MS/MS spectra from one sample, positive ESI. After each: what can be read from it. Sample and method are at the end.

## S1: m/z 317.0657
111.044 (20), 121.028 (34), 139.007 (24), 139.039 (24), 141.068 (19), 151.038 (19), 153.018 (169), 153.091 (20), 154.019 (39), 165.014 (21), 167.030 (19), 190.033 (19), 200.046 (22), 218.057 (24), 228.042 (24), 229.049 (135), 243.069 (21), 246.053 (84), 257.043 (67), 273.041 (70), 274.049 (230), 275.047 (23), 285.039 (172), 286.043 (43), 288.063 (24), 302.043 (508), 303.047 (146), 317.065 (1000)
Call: Mass differences fit CH4O to 285.039. The ion is C16H13O7+. RT 244 s.

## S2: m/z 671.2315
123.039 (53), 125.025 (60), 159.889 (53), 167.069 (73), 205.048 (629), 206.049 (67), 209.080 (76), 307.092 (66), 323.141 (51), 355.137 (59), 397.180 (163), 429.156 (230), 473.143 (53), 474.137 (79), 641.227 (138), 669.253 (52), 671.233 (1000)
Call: Ion formula probably C32H40NaO14+. (p = 0.62). RT 247 s.

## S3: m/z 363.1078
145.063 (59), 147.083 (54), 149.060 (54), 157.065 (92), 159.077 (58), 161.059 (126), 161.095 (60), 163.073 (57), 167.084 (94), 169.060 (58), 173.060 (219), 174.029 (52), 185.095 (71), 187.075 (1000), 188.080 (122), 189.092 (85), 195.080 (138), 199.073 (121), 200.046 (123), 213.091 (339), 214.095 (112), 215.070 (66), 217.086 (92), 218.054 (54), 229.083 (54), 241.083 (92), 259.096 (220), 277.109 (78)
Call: Mass differences fit C6H8O6 to 187.075. Likely formula C18H18O8 ([M+H]+, ion C18H19O8+). (p = 0.89). RT 256 s.

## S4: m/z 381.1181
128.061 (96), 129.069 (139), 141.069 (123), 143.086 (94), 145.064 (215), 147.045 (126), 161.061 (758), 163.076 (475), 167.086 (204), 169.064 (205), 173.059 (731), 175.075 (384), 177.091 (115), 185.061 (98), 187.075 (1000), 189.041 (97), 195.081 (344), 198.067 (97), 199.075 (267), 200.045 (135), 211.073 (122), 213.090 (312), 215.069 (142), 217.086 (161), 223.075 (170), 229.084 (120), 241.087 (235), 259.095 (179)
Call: Likely formula C18H20O9 ([M+H]+, ion C18H21O9+). (p = 0.76). RT 256 s.

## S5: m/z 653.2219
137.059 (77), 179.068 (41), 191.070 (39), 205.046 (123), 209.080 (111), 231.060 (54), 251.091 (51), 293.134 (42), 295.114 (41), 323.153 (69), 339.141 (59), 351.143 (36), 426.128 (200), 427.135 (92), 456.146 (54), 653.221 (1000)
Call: Ranked ion formulas (unconfirmed): C33H34N4NaO9+ (94% of fragment height). RT 272 s.

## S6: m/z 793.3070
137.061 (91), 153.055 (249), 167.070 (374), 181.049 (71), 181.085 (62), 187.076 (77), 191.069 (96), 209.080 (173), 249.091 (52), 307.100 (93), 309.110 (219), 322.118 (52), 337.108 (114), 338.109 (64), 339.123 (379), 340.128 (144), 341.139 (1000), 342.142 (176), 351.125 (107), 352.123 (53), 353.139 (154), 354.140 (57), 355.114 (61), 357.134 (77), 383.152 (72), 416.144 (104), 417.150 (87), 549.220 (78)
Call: Small ions: 167.070 C9H11O3+, 153.055 C8H9O3+. RT 285 s.

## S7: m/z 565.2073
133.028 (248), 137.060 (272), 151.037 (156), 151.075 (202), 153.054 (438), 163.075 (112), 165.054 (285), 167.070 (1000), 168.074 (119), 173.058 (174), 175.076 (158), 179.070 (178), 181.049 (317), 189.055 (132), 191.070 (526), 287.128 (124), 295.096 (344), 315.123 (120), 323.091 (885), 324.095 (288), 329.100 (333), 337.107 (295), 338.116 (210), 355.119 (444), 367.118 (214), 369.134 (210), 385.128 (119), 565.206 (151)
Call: Ion formula probably C31H33O10+. (p = 0.77). RT 299 s.

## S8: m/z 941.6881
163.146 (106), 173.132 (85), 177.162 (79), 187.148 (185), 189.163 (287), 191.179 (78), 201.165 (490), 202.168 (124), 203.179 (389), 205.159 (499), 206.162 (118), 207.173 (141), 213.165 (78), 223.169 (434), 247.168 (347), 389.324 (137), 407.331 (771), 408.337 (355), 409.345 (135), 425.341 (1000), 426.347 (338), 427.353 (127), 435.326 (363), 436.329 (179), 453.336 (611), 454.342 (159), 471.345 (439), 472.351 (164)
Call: Small ions: 173.132 C13H17+. RT 378 s.

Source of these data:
Source given for the study: food metagenome
MS platform: maXis
This injection: extract: ethanol; material: food and beverage; method: C18 RP-UHPLC, Bruker maXis Impact Q-TOF, positive mode LC-MS/MS
Title: Global Foodomics dataset 3500
